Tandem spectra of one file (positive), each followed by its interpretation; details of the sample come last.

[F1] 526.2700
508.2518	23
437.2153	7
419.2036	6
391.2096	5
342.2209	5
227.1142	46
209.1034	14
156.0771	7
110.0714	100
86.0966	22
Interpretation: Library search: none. No confident formula. By mass alone: 156.0771 C6H10N3O2+, 110.0714 C5H8N3+, 86.0966 C5H12N+. Commonly read as 110.0714 (histidine immonium), 86.0966 (leucine or isoleucine immonium), though other structures fit. It comes off at 41 s.

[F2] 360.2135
314.1241	3
247.1288	16	C10H19N2O5+
213.1599	33	C11H21N2O2+
185.1649	81	C10H21N2O+
165.0550	3
148.0604	20	C5H10NO4+
136.0758	8	C8H10NO+
130.0500	3
86.0966	100	C5H12N+
84.0446	3
Interpretation: [M+H]+ of C16H29N3O6; a weak lead is Ile-Val-Glu, CCC(C)C(N)C(=O)NC(C(=O)NC(CCC(=O)O)C(=O)O)C(C)C or something close to it. Likely class: Polypeptides. It comes off at 42 s.
Chance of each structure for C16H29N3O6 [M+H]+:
  Leu-Val-Glu, CC(C)CC(N)C(=O)NC(C(=O)NC(CCC(=O)O)C(=O)O)C(C)C, p=0.18
  Ile-Val-Glu, CCC(C)C(N)C(=O)NC(C(=O)NC(CCC(=O)O)C(=O)O)C(C)C, p=0.09
  Val-Leu-Glu, CC(C)CC(NC(=O)C(N)C(C)C)C(=O)NC(CCC(=O)O)C(=O)O, p=0.04
  none of these, p=0.69

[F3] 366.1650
366.1649	100	C15H25N3NaO6+ (precursor)
267.0950	79	C10H16N2NaO5+ loss of C5H9NO
251.1502	57
249.0821	15
223.1555	45
180.0267	18	C6H7NNaO4+
178.1340	14	C10H16N3+
170.0425	14	C5H9NNaO4+
166.0613	16	C7H8N3O2+
110.0713	54	C5H8N3+
Interpretation: Ion C15H25N3NaO6+, likely [M+Na]+ of C15H25N3O6; structure open. It comes off at 47 s.
Chance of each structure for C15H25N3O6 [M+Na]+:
  Pro-Glu-Val, CC(C)C(NC(=O)C(CCC(=O)O)NC(=O)C1CCCN1)C(=O)O, p=0.49
  none of these, p=0.51

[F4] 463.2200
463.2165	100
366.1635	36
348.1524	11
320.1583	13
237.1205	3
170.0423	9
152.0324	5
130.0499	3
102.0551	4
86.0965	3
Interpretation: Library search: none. No confident formula. By mass alone: 130.0499 C5H8NO3+, 102.0551 C4H8NO2+, 86.0965 C5H12N+. It comes off at 70 s.

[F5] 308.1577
308.1577	100	C13H23N3NaO4+ (precursor)
303.0858	2
285.0776	3
261.9730	3
211.1054	11	C8H16N2NaO3+ loss of C5H7NO
195.0741	67	C7H12N2NaO3+
154.0840	3	C6H13NNaO2+
138.0525	5	C5H9NNaO2+
120.0807	2
98.0215	5	C2H5NNaO2+
Interpretation: Ion C13H23N3NaO4+, likely [M+Na]+ of C13H23N3O4; structure open. It comes off at 71 s.

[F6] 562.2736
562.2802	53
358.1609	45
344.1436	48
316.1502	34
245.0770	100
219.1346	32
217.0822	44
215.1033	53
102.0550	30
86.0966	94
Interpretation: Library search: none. No confident formula. By mass alone: 102.0550 C4H8NO2+, 86.0966 C5H12N+. Commonly read as 86.0966 (leucine or isoleucine immonium), though other structures fit. It comes off at 74 s.

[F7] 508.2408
508.2376	100	C23H34N5O8+ (precursor)
402.1811	28
395.1537	28
379.1963	16	C18H27N4O5+
298.1010	18
266.1111	21
169.0971	22	C8H13N2O2+
141.1024	24	C7H13N2O+
120.0807	26	C8H10N+
86.0966	19	C5H12N+
Interpretation: Ion C23H34N5O8+, likely [M+H]+ of C23H33N5O8; structure open. Likely class: Polypeptides. A better scan would help confirm this. It comes off at 90 s.
Chance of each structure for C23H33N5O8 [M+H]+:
  CC(N)C(=O)N1CCCC1C(=O)NC(CO)C(=O)NC(Cc1ccccc1)C(=O)NC(CO)C(=O)O (in silico), p=0.16
  none of these, p=0.84

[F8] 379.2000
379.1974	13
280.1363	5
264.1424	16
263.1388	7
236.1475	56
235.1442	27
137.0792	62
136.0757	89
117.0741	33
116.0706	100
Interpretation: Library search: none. No confident formula. By mass alone: 136.0757 C8H10NO+, 116.0706 C5H10NO2+. Commonly read as 136.0757 (tyrosine immonium), though other structures fit. It comes off at 92 s.

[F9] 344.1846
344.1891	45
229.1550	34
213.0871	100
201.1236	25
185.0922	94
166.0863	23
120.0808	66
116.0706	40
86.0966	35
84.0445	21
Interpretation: Ion formula probably C20H26NO4+. Much of the strong signal is not assigned to this ion. It comes off at 94 s.

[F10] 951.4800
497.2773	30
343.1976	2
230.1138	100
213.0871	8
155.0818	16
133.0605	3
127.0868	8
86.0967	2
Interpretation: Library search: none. No confident formula. By mass alone: 155.0818 C7H11N2O2+, 127.0868 C6H11N2O+. It comes off at 104 s.

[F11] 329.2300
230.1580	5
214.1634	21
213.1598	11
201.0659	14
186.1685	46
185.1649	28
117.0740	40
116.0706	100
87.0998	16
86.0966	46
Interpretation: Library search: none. No confident formula. By mass alone: 116.0706 C5H10NO2+, 86.0966 C5H12N+. Commonly read as 86.0966 (leucine or isoleucine immonium), though other structures fit. It comes off at 108 s.

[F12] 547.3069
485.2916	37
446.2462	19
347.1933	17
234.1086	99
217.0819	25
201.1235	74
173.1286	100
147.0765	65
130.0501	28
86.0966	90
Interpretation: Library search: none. No confident formula. By mass alone: 173.1286 C8H17N2O2+, 147.0765 C5H11N2O3+, 130.0501 C5H8NO3+, 86.0966 C5H12N+. Commonly read as 86.0966 (leucine or isoleucine immonium), though other structures fit. It comes off at 110 s.

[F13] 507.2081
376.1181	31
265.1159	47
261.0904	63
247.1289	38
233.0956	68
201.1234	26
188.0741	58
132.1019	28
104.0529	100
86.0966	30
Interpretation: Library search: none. No confident formula. By mass alone: 132.1019 C6H14NO2+, 86.0966 C5H12N+. Commonly read as 86.0966 (leucine or isoleucine immonium), though other structures fit. It comes off at 119 s.

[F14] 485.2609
243.1340	100	C11H19N2O4+
225.1237	8	C11H17N2O3+
217.1185	6	C9H17N2O4+
197.1284	76	C10H17N2O2+
141.0659	5	C6H9N2O2+
132.1020	51	C6H14NO2+
129.0658	5	C5H9N2O2+
86.0965	40	C5H12N+
84.0445	21	C4H6NO+
Interpretation: Ion formula probably C22H37N4O8+. Likely class: Carboxylic acids and derivatives. It comes off at 119 s.

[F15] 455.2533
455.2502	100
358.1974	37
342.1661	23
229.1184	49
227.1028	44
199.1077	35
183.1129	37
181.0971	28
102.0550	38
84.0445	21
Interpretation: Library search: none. No confident formula. By mass alone: 102.0550 C4H8NO2+, 84.0445 C4H6NO+. Commonly read as 84.0445 (glutamate or glutamine fragment), though other structures fit. It comes off at 120 s.

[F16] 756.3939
360.1923	100
263.1390	49	C14H19N2O3+
245.1285	31	C14H17N2O2+
229.1548	11	C11H21N2O3+
217.1338	31	C13H17N2O+
195.1129	3
126.0550	4	C6H8NO2+
120.0808	4	C8H10N+
116.0707	8	C5H10NO2+
98.0601	3
Interpretation: Ion formula probably C37H54N7O10+. A better scan would help confirm this. It comes off at 124 s.

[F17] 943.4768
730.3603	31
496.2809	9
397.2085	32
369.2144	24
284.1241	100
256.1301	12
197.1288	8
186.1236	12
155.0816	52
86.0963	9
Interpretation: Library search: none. No confident formula. By mass alone: 155.0816 C7H11N2O2+, 86.0963 C5H12N+. It comes off at 129 s.

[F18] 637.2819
421.2071	12
350.1714	100	C17H24N3O5+
315.1739	16	C23H23O+
314.1721	12	C14H24N3O5+
253.1182	28	C12H17N2O4+
217.1169	13
217.0823	32	C8H13N2O5+
185.0921	51	C8H13N2O3+
166.0863	12	C9H12NO2+
157.0973	33	C7H13N2O2+
Interpretation: Ion C28H41N6O11+, likely [M+H]+ of C28H40N6O11; structure open. Likely class: Polypeptides. A better scan would help confirm this. It comes off at 131 s.

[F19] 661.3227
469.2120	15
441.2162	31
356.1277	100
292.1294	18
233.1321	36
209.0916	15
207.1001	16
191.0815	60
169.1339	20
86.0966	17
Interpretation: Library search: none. No confident formula. By mass alone: 169.1339 C9H17N2O+, 86.0966 C5H12N+. Commonly read as 86.0966 (leucine or isoleucine immonium), though other structures fit. It comes off at 136 s.

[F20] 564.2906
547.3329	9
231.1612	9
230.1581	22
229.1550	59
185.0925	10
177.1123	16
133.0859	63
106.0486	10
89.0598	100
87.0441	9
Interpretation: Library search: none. No confident formula. By mass alone: 133.0859 C6H13O3+, 89.0598 C4H9O2+, 87.0441 C4H7O2+. Commonly read as 133.0859 (polyethylene glycol unit), 89.0598 (polyethylene glycol unit), though other structures fit. It comes off at 142 s.

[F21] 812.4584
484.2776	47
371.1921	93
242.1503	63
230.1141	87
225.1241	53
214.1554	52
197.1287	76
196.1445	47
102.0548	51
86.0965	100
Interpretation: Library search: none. No confident formula. By mass alone: 102.0548 C4H8NO2+, 86.0965 C5H12N+. Commonly read as 86.0965 (leucine or isoleucine immonium), though other structures fit. It comes off at 147 s.

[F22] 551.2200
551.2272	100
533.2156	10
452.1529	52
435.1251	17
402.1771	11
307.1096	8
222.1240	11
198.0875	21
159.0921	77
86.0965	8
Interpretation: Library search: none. Ranked ion formulas (unconfirmed): C21H35N4O13+ 0.12. By mass alone: 159.0921 C10H11N2+, 86.0965 C5H12N+. Commonly read as 159.0921 (tryptophan immonium), though other structures fit. It comes off at 147 s.

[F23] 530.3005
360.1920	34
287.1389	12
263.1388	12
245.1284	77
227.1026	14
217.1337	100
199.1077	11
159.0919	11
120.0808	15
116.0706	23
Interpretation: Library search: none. No confident formula. By mass alone: 159.0919 C10H11N2+, 120.0808 C8H10N+, 116.0706 C5H10NO2+. Commonly read as 120.0808 (phenylalanine immonium), though other structures fit. It comes off at 148 s.

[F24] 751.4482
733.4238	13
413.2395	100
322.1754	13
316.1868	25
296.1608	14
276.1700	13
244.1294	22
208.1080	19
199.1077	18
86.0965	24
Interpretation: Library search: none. No confident formula. By mass alone: 86.0965 C5H12N+. Commonly read as 86.0965 (leucine or isoleucine immonium), though other structures fit. It comes off at 153 s.

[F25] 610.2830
610.2846	100	C29H41N5NaO8+ (precursor)
511.2166	65	C24H32N4NaO7+ loss of C5H9NO
493.2055	3	C24H30N4NaO6+
465.2120	5
382.1743	19	C19H25N3NaO4+
343.1973	4	C15H27N4O5+
285.1208	10	C14H18N2NaO3+
267.0949	4	C10H16N2NaO5+
138.0529	2
86.0967	2
Interpretation: Ion C29H41N5NaO8+, likely [M+Na]+ of C29H41N5O8; structure open. A better scan would help confirm this. It comes off at 157 s.
Chance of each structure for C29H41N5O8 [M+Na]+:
  CC(C)C(NC(=O)C(CCC(=O)O)NC(=O)C1CCCN1C(=O)C(Cc1ccccc1)NC(=O)C1CCCN1)C(=O)O (in silico), p=0.16
  none of these, p=0.84

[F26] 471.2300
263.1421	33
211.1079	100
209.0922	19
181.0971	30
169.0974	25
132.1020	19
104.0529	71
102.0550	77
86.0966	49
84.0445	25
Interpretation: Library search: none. Ranked ion formulas (unconfirmed): C26H35N2O4S+ 0.20. By mass alone: 169.0974 C8H13N2O2+, 132.1020 C6H14NO2+, 102.0550 C4H8NO2+, 86.0966 C5H12N+, 84.0445 C4H6NO+. Commonly read as 86.0966 (leucine or isoleucine immonium), 84.0445 (glutamate or glutamine fragment), though other structures fit. It comes off at 157 s.

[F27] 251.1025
206.0812	18	C11H12NO3+ loss of CH3NO
174.0551	37	C10H8NO2+ loss of C2H7NO2
158.0450	15	C6H8NO4+ loss of C6H7N
146.0601	45	C9H8NO+
136.0758	13	C8H10NO+
130.0499	41	C5H8NO3+
113.0233	25	C5H5O3+
102.0550	100	C4H8NO2+
94.0652	39	C6H8N+
88.0394	7	C3H6NO2+
Interpretation: [M+H]+ of C12H14N2O4; a weak lead is methyl 4-(2-aminophenyl)-2-formamido-4-oxobutanoate, COC(=O)C(CC(=O)c1ccccc1N)NC=O or something close to it. Likely class: Carboxylic acids and derivatives. It comes off at 159 s.
Chance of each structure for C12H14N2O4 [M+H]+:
  methyl 4-(2-aminophenyl)-2-formamido-4-oxobutanoate, COC(=O)C(CC(=O)c1ccccc1N)NC=O, p=0.34
  none of these, p=0.66

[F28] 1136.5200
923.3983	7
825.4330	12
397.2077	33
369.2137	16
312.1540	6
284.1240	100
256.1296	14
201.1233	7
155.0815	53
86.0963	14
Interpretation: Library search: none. No confident formula. By mass alone: 155.0815 C7H11N2O2+, 86.0963 C5H12N+. It comes off at 160 s.

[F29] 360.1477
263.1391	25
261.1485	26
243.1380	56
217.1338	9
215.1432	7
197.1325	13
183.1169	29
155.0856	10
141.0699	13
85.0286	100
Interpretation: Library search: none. No confident formula. By mass alone: 155.0856 C12H11+, 141.0699 C11H9+, 85.0286 C4H5O2+. It comes off at 162 s.

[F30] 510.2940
379.1983	15	C18H27N4O5+
351.2030	100	C17H27N4O4+
342.2410	6
266.1136	53	C12H16N3O4+
238.1186	6	C11H16N3O3+
211.1441	5	C11H19N2O2+
183.1493	65	C10H19N2O+
183.0764	11	C8H11N2O3+
114.0915	4	C6H12NO+
86.0965	7	C5H12N+
Interpretation: Ion formula probably C24H40N5O7+. It comes off at 163 s.

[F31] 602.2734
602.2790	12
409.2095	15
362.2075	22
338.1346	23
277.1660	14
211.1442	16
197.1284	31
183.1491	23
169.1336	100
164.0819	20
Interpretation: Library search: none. No confident formula. By mass alone: 169.1336 C9H17N2O+. It comes off at 163 s.

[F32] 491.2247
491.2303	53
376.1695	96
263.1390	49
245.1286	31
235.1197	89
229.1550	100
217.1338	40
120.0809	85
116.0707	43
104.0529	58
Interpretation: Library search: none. Ranked ion formulas (unconfirmed): C22H39N2O6S2+ 0.08. By mass alone: 120.0809 C8H10N+, 116.0707 C5H10NO2+. Commonly read as 120.0809 (phenylalanine immonium), though other structures fit. It comes off at 164 s.

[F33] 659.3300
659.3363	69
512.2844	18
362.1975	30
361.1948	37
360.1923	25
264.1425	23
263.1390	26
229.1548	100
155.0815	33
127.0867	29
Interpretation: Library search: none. No confident formula. By mass alone: 155.0815 C7H11N2O2+, 127.0867 C6H11N2O+. It comes off at 174 s.

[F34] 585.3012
585.3008	100	C29H41N6O7+ (precursor)
558.2900	83	C28H40N5O7+ loss of HCN
540.2739	3
496.2893	27
475.2155	35
457.2448	18	C24H33N4O5+
413.2159	18
374.1691	15	C17H22N6O4+•
277.1162	4
244.1305	4
Interpretation: Ion formula probably C29H41N6O7+. This ion alone may not settle the call. It comes off at 175 s.

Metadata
Organisms in the study include: Pseudomonas, Bacillus
MS platform: Q Exactive
This injection: time: 96 hours; medium: LB
Data set: Pseud Bac timecourse
